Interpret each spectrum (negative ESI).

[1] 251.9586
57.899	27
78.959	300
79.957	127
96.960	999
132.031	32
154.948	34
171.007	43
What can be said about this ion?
Reads as inorganic or metal-containing ion. (p = 0.80). Retention 462 s. Collision energy 77.

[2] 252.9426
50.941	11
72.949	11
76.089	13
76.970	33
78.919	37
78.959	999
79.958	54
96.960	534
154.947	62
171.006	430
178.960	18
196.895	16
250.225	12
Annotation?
Reads as inorganic or metal-containing ion. (p = 0.80) The spectrum may be mixed. Retention 462 s. Collision energy 77.

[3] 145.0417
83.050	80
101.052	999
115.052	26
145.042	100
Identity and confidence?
Best ion formula, uncertain: C6H7O4-. What was isolated is the M+2 isotope of that ion. Retention 462 s. Collision energy 77.

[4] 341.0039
62.964	10
78.959	820	O3P-
96.970	999	H2O4P-
168.991	154	C3H6O6P-
171.006	109	C3H8O6P-
What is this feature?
Likely formula C6H16O12P2 ([M-H]-, ion C6H15O12P2-). (p = 0.87). Retention 463 s. Collision energy 77.
Candidates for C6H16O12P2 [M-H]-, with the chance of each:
  0.14 1,6-di-o-phosphono-mannitol, O=P(O)(O)OCC(O)C(O)C(O)C(O)COP(=O)(O)O
  0.07 O=P(O)(O)OCC(O)C(O)C(O)C(O)C(O)P(=O)(O)O (in silico)
  0.03 O=P(O)(O)OCC(O)C(O)C(O)(CO)COP(=O)(O)O (in silico)
  0.76 none of these

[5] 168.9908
78.959	835	O3P-
96.970	999	H2O4P-
Best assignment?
[M-H]- of C3H7O6P; best candidate, uncertain: Glyceraldehyde 3-phosphate, O=CC(O)COP(=O)(O)O. (p = 0.61). Retention 463 s. Collision energy 77.
Candidates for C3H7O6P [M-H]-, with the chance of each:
  0.61 Glyceraldehyde 3-phosphate, O=CC(O)COP(=O)(O)O
  0.39 none of these

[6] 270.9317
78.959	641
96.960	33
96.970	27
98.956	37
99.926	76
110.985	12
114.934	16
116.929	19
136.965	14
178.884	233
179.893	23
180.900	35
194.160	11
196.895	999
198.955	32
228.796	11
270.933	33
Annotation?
Reads as inorganic or metal-containing ion. (p = 0.80). Retention 463 s. Collision energy 77.

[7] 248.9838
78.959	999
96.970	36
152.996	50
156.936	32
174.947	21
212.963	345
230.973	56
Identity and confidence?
Reads as inorganic or metal-containing ion. (p = 0.80). Retention 464 s. Collision energy 77.

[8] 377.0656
71.014	201	C3H3O2-
74.025	56	C2H4NO2-
78.959	597
115.004	999	C4H3O4-
140.072	85	C7H10NO2-
148.991	854	C4H5O4S-
155.083	135	C7H11N2O2-
165.067	106	C8H9N2O2-
169.919	55
183.078	187	C8H11N2O3-
200.216	54
227.067	328	C9H11N2O5-
260.893	64
261.056	140	C9H13N2O5S-
285.248	51
What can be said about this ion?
Best ion formula, uncertain: C13H17N2O9S-. (p = 0.51). Retention 465 s. Collision energy 77.

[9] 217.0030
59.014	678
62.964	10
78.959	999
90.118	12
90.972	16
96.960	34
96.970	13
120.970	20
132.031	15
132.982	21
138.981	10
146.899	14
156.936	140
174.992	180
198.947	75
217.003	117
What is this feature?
Neutral losses: C2H2O to 174.992. Fragments with one fitting formula: 59.014 C2H3O2-. Candidate ion formulas, none certain: C4H11O6P2-, score 0.39. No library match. Retention 465 s. Collision energy 77.

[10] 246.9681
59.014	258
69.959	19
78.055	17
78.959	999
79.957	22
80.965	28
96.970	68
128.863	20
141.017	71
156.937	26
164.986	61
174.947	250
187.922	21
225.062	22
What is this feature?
Reads as inorganic or metal-containing ion. (p = 0.80). Retention 465 s. Collision energy 77.

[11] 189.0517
64.894	12
71.014	101	C3H3O2-
73.041	999	C2H5N2O-
74.025	475	C2H4NO2-
78.959	120
80.099	12
88.040	468	C3H6NO2-
96.993	14
101.072	74	C4H9N2O-
114.020	31
115.004	212	C4H3O4-
117.037	50
127.052	45	C5H7N2O2-
132.030	15
144.962	15
145.062	451	C5H9N2O3-
153.031	52	C6H5N2O3-
171.031	18
171.042	58	C6H7N2O4-
189.052	285	C6H9N2O5- precursor
What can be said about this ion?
[M-H]- of C6H10N2O5; probably Glycyl-dl-aspartic acid, NCC(=O)NC(CC(=O)O)C(=O)O or a near isomer. Likely class: Carboxylic acids and derivatives. (p = 0.74). Retention 466 s. Collision energy 77.
Candidates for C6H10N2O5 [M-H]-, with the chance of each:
  0.74 Glycyl-dl-aspartic acid, NCC(=O)NC(CC(=O)O)C(=O)O
  0.26 none of these

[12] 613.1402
78.959	999	O3P- metaphosphate
96.970	236	H2O4P- dihydrogen phosphate
110.036	11
138.980	34
150.980	13
211.001	24
279.039	18
322.045	483	C9H13N3O8P-
Which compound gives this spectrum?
Likely CMP-N-acetyl-beta-neuraminate, CC(=O)NC1C(O)CC(OP(=O)(O)OCC2OC(n3ccc(N)nc3=O)C(O)C2O)(C(=O)O)OC1C(O)C(O)CO (C20H31N4O16P, [M-H]-). Likely class: Pyrimidine nucleotides. (p = 0.76). Retention 468 s. Collision energy 77.
Candidates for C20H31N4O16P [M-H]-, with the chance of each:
  0.76 CMP-N-acetyl-beta-neuraminate, CC(=O)NC1C(O)CC(OP(=O)(O)OCC2OC(n3ccc(N)nc3=O)C(O)C2O)(C(=O)O)OC1C(O)C(O)CO
  0.24 none of these

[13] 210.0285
62.964	14
78.959	999	O3P- metaphosphate
96.970	22
Which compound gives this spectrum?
Likely Phosphocreatine, CN(CC(=O)O)C(=N)NP(=O)(O)O (C4H10N3O5P, [M-H]-). (p = 0.79). Retention 470 s. Collision energy 77.
Candidates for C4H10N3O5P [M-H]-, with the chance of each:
  0.79 Phosphocreatine, CN(CC(=O)O)C(=N)NP(=O)(O)O
  0.03 CC(NC(=N)NP(=O)(O)O)C(=O)O (in silico)
  0.18 none of these

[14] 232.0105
78.959	999	O3P- metaphosphate
102.970	11
120.981	195
189.989	11
232.011	13	C4H8N3NaO5P- precursor
Best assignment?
Likely Phosphocreatine, CN(CC(=O)O)C(=N)NP(=O)(O)O (C4H10N3O5P, [M+Na-2H]-). Another ion of the same compound would help confirm this. (p = 0.80). Retention 470 s. Collision energy 77.

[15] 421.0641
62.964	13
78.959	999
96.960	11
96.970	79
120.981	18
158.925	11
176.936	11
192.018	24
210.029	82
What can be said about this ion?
Reads as inorganic or metal-containing ion. (p = 0.80). Retention 471 s. Collision energy 77.

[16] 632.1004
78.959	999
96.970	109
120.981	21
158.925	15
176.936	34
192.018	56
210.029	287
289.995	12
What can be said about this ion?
Reads as inorganic or metal-containing ion. (p = 0.80). Retention 471 s. Collision energy 77.

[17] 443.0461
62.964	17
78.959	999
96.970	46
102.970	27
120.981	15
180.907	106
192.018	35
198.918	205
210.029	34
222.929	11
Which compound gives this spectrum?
Reads as inorganic or metal-containing ion. (p = 0.80). Retention 471 s. Collision energy 77.

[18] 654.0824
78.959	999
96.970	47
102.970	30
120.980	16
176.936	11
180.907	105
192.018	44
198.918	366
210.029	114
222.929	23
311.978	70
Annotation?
Reads as inorganic or metal-containing ion. (p = 0.80). Retention 472 s. Collision energy 77.

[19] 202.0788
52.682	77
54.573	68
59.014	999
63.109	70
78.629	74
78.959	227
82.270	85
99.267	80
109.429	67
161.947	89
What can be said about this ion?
Best ion formula, uncertain: C12H13NP-. Possibly formed in the source. Some main peaks are unassigned, so the spectrum may be mixed. Retention 472 s. Collision energy 77.

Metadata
Sample origin: Mus musculus
Acquired on: Thermo orbitrap exploris 240
Preparation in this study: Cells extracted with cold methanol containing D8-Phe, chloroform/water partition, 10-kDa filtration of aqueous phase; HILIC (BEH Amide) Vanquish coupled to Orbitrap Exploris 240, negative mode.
Time: 2 h
Material: differentiated brown adipocytes
Genotype: control (empty vector)
Treatment: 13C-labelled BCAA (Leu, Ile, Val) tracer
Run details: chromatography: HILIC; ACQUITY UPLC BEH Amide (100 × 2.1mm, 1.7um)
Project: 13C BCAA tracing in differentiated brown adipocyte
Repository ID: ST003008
